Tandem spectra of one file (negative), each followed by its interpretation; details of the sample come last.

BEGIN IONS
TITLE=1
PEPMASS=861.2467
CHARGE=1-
132.021 26
133.030 5
134.038 13
160.016 100
175.039 85 C10H7O3-
193.052 7
217.255 28
300.993 9
END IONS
Tentatively COc1cc(C=CC(=O)OCC2OC(COC(C)=O)(OC3OC(COC(C)=O)C(OC(C)=O)C(OC(C)=O)C3O)C(OC(=O)C=Cc3ccc(O)c(OC)c3)C2O)ccc1O or a related isomer (C40H46O21, [M-H]-). Likely class: Carboxylic acids and derivatives. RT = 350 s Collision energy 40.

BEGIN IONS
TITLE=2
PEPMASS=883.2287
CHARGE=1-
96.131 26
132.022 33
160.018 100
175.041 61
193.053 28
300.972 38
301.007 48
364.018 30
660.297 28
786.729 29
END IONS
Ion formula C40H44NaO21-; adduct and structure open. Another ion of the same compound would help confirm this. RT = 350 s Collision energy 40.

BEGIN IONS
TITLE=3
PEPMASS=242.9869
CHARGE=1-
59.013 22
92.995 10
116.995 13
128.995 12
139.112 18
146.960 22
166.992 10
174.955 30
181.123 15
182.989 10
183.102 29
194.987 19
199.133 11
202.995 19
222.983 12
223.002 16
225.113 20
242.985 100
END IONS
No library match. Formula: undetermined. The spectrum may be mixed. RT = 351 s Collision energy 40.

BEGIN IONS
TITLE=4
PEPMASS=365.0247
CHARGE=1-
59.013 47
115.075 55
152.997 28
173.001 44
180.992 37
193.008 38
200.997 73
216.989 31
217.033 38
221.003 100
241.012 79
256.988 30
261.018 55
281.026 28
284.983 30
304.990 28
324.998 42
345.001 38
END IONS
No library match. Formula: undetermined. The spectrum may be mixed. RT = 351 s Collision energy 40.

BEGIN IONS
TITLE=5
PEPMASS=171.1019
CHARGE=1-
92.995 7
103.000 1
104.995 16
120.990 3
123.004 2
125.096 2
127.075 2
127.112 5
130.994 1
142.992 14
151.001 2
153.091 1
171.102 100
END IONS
Tentative composition C9H15O3-. RT = 351 s Collision energy 40.

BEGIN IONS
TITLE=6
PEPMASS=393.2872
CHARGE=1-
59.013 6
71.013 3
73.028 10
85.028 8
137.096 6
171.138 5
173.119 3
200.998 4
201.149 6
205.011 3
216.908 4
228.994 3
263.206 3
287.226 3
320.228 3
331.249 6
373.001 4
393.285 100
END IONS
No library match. Formula: undetermined. The spectrum may be mixed. RT = 351 s Collision energy 40.

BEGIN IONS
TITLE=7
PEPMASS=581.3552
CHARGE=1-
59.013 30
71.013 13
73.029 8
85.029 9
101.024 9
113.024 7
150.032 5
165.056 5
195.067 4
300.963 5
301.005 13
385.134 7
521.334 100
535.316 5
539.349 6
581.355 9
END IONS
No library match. Formula: undetermined. RT = 351 s Collision energy 40.

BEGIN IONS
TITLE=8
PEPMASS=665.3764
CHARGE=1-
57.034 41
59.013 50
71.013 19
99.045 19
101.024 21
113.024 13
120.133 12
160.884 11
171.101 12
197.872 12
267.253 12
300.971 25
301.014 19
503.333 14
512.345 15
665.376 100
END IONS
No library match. Formula: undetermined. RT = 351 s Collision energy 40.

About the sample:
Species: Triticum aestivum
Mass spectrometer: Thermo Q Exactive HF-X Orbitrap
Preparation in this study: Grains (100 mg) ground in liquid nitrogen, extracted with 80% methanol, diluted to 53% methanol. Hypersil Gold C18 column, 12-min gradient, Q Exactive HF-X, positive and negative polarity.
Sample: strain: Zhoumai 22; material: grain; extract: 80% methanol; method: negative polarity, C18; sample source: wheat grains
Study: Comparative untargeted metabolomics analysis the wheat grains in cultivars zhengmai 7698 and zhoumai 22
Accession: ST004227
